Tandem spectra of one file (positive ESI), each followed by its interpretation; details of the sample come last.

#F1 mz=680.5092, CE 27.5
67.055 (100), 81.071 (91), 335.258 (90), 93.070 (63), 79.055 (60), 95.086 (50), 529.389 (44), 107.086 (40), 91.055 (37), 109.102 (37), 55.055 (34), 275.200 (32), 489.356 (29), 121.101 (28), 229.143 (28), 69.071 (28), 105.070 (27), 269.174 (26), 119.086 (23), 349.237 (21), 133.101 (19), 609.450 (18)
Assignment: Best ion formula, uncertain: C39H70NO8+.
Annotated peaks: 55.055 = C4H7+; 67.055 = C5H7+; 69.071 = C5H9+; 79.055 = C6H7+; 81.071 = C6H9+; 91.055 = C7H7+; 93.070 = C7H9+; 95.086 = C7H11+; 105.070 = C8H9+; 107.086 = C8H11+; 109.102 = C8H13+; 119.086 = C9H11+; 121.101 = C9H13+; 133.101 = C10H13+; 269.174 = C15H25O4+; 275.200 = C18H27O2+; 335.258 = C21H35O3+; 349.237 = C21H33O4+

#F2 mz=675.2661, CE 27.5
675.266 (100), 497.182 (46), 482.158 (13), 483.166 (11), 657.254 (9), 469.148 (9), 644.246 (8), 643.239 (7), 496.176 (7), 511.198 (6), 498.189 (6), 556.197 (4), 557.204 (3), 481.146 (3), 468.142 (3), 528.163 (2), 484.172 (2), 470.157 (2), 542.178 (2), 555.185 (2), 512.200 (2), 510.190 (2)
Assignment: No confident formula. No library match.

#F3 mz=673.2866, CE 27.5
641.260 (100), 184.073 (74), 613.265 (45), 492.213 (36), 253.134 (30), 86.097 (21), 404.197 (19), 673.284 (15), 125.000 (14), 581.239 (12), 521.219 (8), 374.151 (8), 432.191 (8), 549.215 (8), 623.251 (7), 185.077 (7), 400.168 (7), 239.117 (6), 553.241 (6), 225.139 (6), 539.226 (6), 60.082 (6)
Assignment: Precursor loses CH4O to 641.260, C2H4O2 to 613.265. Fragments with one fitting formula: 86.097 C5H12N+. Ranked ion formulas (unconfirmed): C36H41N4O9+, score 0.24. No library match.

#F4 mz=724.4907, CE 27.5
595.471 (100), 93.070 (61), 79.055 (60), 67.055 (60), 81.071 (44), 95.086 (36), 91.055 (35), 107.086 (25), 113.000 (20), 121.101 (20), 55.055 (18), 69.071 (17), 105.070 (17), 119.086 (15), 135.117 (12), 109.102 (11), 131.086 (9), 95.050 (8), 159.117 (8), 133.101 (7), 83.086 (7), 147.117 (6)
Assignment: Best ion formula, uncertain: C40H71NO8P+.
Annotated peaks: 55.055 = C4H7+; 67.055 = C5H7+; 69.071 = C5H9+; 79.055 = C6H7+; 81.071 = C6H9+; 83.086 = C6H11+; 91.055 = C7H7+; 93.070 = C7H9+; 95.050 = C6H7O+; 95.086 = C7H11+; 105.070 = C8H9+; 107.086 = C8H11+; 109.102 = C8H13+; 113.000 = CH6O4P+; 119.086 = C9H11+; 121.101 = C9H13+; 131.086 = C10H11+; 133.101 = C10H13+; 135.117 = C10H15+; 147.117 = C11H15+; 159.117 = C12H15+

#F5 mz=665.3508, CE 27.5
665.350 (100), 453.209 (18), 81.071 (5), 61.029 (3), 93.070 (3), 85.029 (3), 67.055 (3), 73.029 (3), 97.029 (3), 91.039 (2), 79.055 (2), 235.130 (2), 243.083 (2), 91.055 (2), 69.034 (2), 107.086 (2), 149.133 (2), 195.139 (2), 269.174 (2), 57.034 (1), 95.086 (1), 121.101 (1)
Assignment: C33H54NaO12+; most likely C33H54O12 as [M+Na]+. No structure assigned.
Annotated peaks: 57.034 = C3H5O+; 61.029 = C2H5O2+; 67.055 = C5H7+; 69.034 = C4H5O+; 73.029 = C3H5O2+; 79.055 = C6H7+; 81.071 = C6H9+; 85.029 = C4H5O2+; 91.039 = C3H7O3+; 91.055 = C7H7+; 93.070 = C7H9+; 95.086 = C7H11+; 97.029 = C5H5O2+; 107.086 = C8H11+; 121.101 = C9H13+; 149.133 = C11H17+; 195.139 = C12H19O2+; 235.130 = C12H20NaO3+; 243.083 = C9H16NaO6+; 269.174 = C15H25O4+; 453.209 = C21H34NaO9+; 665.350 = C33H54NaO12+ (precursor)

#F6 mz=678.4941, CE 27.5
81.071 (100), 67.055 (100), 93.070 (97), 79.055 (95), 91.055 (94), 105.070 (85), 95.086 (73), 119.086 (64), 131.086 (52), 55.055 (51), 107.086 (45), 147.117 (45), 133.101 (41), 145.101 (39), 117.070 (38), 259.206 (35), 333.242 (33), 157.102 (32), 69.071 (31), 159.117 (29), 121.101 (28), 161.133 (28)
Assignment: Fragments with one fitting formula: 161.133 C12H17+, 159.117 C12H15+, 157.102 C12H13+, 147.117 C11H15+, 145.101 C11H13+, 133.101 C10H13+, 131.086 C10H11+, 121.101 C9H13+, 119.086 C9H11+, 117.070 C9H9+, 107.086 C8H11+, 105.070 C8H9+, 95.086 C7H11+, 93.070 C7H9+, 91.055 C7H7+. No confident formula. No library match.

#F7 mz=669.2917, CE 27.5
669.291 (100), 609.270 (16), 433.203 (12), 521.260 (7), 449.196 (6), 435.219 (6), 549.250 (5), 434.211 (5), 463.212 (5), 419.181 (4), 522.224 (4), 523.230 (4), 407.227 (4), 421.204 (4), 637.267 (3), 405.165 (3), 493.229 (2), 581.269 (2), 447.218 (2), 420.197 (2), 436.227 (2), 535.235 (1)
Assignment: Best ion formula, uncertain: C37H41N4O8+.
Annotated peaks: 405.165 = C20H25N2O7+; 419.181 = C21H27N2O7+; 420.197 = C29H26NO2+; 435.219 = C28H27N4O+; 449.196 = C27H29O6+; 463.212 = C28H31O6+; 522.224 = C28H32N3O7+; 523.230 = C28H33N3O7+•; 609.270 = C35H37N4O6+ loss of C2H4O2; 637.267 = C36H37N4O7+ loss of CH4O; 669.291 = C37H41N4O8+ (precursor)

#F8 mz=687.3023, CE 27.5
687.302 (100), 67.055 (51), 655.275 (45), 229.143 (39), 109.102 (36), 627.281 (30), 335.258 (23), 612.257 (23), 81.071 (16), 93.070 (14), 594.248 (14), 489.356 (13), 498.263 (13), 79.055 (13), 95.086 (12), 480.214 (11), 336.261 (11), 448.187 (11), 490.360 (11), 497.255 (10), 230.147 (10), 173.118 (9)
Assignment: Precursor loses C2H4O2 to 627.281. Fragments with one fitting formula: 173.118 C9H17O3+, 109.102 C8H13+, 95.086 C7H11+, 93.070 C7H9+, 79.055 C6H7+. No confident formula. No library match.

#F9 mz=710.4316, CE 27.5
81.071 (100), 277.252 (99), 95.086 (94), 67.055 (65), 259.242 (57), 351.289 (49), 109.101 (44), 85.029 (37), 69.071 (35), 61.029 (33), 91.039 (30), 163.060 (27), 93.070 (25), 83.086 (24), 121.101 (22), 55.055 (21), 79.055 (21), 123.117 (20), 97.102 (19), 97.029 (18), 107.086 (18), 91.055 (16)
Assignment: Fragments with one fitting formula: 123.117 C9H15+, 121.101 C9H13+, 109.101 C8H13+, 107.086 C8H11+, 97.102 C7H13+, 97.029 C5H5O2+, 95.086 C7H11+, 93.070 C7H9+, 91.055 C7H7+, 91.039 C3H7O3+, 85.029 C4H5O2+, 83.086 C6H11+, 81.071 C6H9+, 79.055 C6H7+. Ranked ion formulas (unconfirmed): C34H64NO14+, score 0.46. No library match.

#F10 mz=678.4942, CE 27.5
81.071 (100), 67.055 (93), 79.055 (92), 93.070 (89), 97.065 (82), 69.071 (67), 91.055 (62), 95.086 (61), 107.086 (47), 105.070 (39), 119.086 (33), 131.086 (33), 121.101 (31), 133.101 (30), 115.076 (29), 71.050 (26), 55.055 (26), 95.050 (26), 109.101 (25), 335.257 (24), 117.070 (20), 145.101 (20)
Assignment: Fragments with one fitting formula: 145.101 C11H13+, 133.101 C10H13+, 131.086 C10H11+, 121.101 C9H13+, 119.086 C9H11+, 117.070 C9H9+, 115.076 C6H11O2+, 109.101 C8H13+, 107.086 C8H11+, 105.070 C8H9+, 97.065 C6H9O+, 95.086 C7H11+, 95.050 C6H7O+, 93.070 C7H9+, 91.055 C7H7+. No confident formula. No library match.

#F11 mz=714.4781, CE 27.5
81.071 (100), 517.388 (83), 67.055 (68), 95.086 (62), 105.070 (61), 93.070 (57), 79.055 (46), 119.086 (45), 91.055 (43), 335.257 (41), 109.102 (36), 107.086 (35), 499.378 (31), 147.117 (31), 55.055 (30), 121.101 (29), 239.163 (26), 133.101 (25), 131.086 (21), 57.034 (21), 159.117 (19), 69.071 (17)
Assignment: Fragments with one fitting formula: 159.117 C12H15+, 147.117 C11H15+, 133.101 C10H13+, 131.086 C10H11+, 121.101 C9H13+, 119.086 C9H11+, 109.102 C8H13+, 107.086 C8H11+, 105.070 C8H9+, 95.086 C7H11+, 93.070 C7H9+, 91.055 C7H7+, 81.071 C6H9+, 79.055 C6H7+. No confident formula. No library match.

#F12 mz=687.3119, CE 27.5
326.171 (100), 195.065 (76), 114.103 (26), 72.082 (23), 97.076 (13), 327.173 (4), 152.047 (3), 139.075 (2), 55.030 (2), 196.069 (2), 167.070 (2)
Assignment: Fragments with one fitting formula: 114.103 C5H12N3+, 97.076 C5H9N2+. No confident formula. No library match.

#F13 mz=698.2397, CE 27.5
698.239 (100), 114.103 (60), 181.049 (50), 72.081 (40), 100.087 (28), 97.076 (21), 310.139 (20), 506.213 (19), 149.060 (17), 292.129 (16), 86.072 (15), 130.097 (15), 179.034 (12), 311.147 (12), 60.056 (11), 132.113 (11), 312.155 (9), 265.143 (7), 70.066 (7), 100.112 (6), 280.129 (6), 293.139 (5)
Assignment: Fragments with one fitting formula: 132.113 C5H14N3O+, 130.097 C5H12N3O+, 114.103 C5H12N3+, 100.112 C6H14N+, 100.087 C4H10N3+, 97.076 C5H9N2+, 86.072 C3H8N3+. No confident formula. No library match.

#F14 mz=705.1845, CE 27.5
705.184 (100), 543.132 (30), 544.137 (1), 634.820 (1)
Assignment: Precursor loses C6H10O5 to 543.132. Ranked ion formulas (unconfirmed): C33H37O15S+, score 0.16. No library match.

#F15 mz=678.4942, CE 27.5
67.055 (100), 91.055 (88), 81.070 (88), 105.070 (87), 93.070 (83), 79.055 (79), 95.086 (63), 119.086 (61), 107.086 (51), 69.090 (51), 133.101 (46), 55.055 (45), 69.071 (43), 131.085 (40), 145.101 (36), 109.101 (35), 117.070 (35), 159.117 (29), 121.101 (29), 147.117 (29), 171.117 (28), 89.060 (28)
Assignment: Fragments with one fitting formula: 171.117 C13H15+, 159.117 C12H15+, 147.117 C11H15+, 145.101 C11H13+, 133.101 C10H13+, 131.085 C10H11+, 121.101 C9H13+, 119.086 C9H11+, 117.070 C9H9+, 109.101 C8H13+, 107.086 C8H11+, 105.070 C8H9+, 95.086 C7H11+, 93.070 C7H9+, 91.055 C7H7+, 89.060 C4H9O2+, 81.070 C6H9+. No confident formula. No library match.

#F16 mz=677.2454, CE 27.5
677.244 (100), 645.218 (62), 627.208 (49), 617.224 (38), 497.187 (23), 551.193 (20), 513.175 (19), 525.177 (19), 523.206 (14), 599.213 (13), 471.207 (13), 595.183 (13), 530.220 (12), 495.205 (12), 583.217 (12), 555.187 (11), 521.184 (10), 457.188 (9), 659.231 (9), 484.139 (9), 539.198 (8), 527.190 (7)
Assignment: Precursor loses C2H4O2 to 617.224. Ranked ion formulas (unconfirmed): C34H37N4O11+, score 0.25; C28H46NaO15S+, score 0.21. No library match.

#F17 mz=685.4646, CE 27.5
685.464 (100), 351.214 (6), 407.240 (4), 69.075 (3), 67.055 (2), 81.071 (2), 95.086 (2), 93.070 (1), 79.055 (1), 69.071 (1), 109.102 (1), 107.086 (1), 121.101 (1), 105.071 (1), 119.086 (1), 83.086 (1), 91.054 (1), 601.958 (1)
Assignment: Best ion formula, uncertain: C39H66NaO8+.
Annotated peaks: 67.055 = C5H7+; 79.055 = C6H7+; 81.071 = C6H9+; 83.086 = C6H11+; 91.054 = C7H7+; 93.070 = C7H9+; 95.086 = C7H11+; 105.071 = C8H9+; 107.086 = C8H11+; 109.102 = C8H13+; 119.086 = C9H11+; 121.101 = C9H13+; 351.214 = C18H32NaO5+; 407.240 = C21H36NaO6+; 685.464 = C39H66NaO8+ (precursor)

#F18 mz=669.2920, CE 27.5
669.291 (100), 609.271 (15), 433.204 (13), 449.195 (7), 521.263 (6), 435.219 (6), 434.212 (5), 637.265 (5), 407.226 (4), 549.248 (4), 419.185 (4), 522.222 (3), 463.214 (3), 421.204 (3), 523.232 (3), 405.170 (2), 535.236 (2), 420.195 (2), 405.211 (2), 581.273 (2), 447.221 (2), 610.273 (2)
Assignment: C37H41N4O8+; most likely C37H40N4O8 as [M+H]+. No structure assigned.
Annotated peaks: 405.170 = C25H25O5+; 419.185 = C26H27O5+; 421.204 = C27H25N4O+; 433.204 = C28H25N4O+; 434.212 = C30H28NO2+; 447.221 = C31H29NO2+•; 449.195 = C27H29O6+; 463.214 = C29H27N4O2+; 522.222 = C28H32N3O7+; 549.248 = C32H37O8+; 609.271 = C35H37N4O6+ loss of C2H4O2; 637.265 = C36H37N4O7+ loss of CH4O; 669.291 = C37H41N4O8+ (precursor)

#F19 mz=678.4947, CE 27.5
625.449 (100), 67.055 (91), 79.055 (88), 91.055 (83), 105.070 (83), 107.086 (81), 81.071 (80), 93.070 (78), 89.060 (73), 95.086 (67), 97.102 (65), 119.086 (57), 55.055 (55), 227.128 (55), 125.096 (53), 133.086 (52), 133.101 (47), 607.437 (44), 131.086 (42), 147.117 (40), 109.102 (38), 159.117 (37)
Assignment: Fragments with one fitting formula: 159.117 C12H15+, 147.117 C11H15+, 133.101 C10H13+, 133.086 C6H13O3+, 131.086 C10H11+, 125.096 C8H13O+, 119.086 C9H11+, 109.102 C8H13+, 107.086 C8H11+, 105.070 C8H9+, 97.102 C7H13+, 95.086 C7H11+, 93.070 C7H9+, 91.055 C7H7+, 89.060 C4H9O2+, 79.055 C6H7+. No confident formula. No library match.

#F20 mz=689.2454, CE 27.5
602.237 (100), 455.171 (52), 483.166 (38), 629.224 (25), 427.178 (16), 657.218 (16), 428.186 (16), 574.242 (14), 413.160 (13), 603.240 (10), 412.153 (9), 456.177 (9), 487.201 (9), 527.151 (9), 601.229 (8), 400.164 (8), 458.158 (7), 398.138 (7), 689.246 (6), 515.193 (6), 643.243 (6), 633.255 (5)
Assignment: Best ion formula, uncertain: C35H37N4O11+.
Annotated peaks: 413.160 = C23H25O7+; 427.178 = C25H23N4O3+; 428.186 = C27H26NO4+; 574.242 = C31H34N4O7+•; 601.229 = C32H33N4O8+ loss of C3H4O3; 629.224 = C33H33N4O9+ loss of C2H4O2; 633.255 = C33H37N4O9+ loss of C2O2; 657.218 = C34H33N4O10+ loss of CH4O; 689.246 = C35H37N4O11+ (precursor)

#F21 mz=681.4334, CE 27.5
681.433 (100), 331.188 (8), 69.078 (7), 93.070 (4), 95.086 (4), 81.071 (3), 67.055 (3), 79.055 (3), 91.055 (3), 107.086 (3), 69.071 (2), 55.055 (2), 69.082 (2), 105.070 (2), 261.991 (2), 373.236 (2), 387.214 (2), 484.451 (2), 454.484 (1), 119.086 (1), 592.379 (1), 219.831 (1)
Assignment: C39H62NaO8+; most likely C39H62O8 as [M+Na]+. No structure assigned.
Annotated peaks: 55.055 = C4H7+; 67.055 = C5H7+; 69.071 = C5H9+; 79.055 = C6H7+; 81.071 = C6H9+; 91.055 = C7H7+; 93.070 = C7H9+; 95.086 = C7H11+; 105.070 = C8H9+; 107.086 = C8H11+; 119.086 = C9H11+; 331.188 = C18H28NaO4+; 373.236 = C21H34NaO4+; 387.214 = C21H32NaO5+; 681.433 = C39H62NaO8+ (precursor)

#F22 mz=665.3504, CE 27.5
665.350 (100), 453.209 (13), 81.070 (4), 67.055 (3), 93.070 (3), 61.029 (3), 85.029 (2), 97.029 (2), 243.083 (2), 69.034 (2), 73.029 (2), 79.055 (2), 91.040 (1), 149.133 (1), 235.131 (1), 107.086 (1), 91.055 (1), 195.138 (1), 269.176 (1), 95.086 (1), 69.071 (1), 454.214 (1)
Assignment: C33H54NaO12+; most likely C33H54O12 as [M+Na]+. No structure assigned.
Annotated peaks: 61.029 = C2H5O2+; 67.055 = C5H7+; 69.034 = C4H5O+; 69.071 = C5H9+; 73.029 = C3H5O2+; 79.055 = C6H7+; 81.070 = C6H9+; 85.029 = C4H5O2+; 91.040 = C3H7O3+; 91.055 = C7H7+; 93.070 = C7H9+; 95.086 = C7H11+; 97.029 = C5H5O2+; 107.086 = C8H11+; 149.133 = C11H17+; 195.138 = C12H19O2+; 235.131 = C12H20NaO3+; 269.176 = C15H25O4+; 453.209 = C21H34NaO9+; 665.350 = C33H54NaO12+ (precursor)

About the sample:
Organism listed for the study: Leonurus japonicus
Mass spectrometer: Q Exactive
Dataset: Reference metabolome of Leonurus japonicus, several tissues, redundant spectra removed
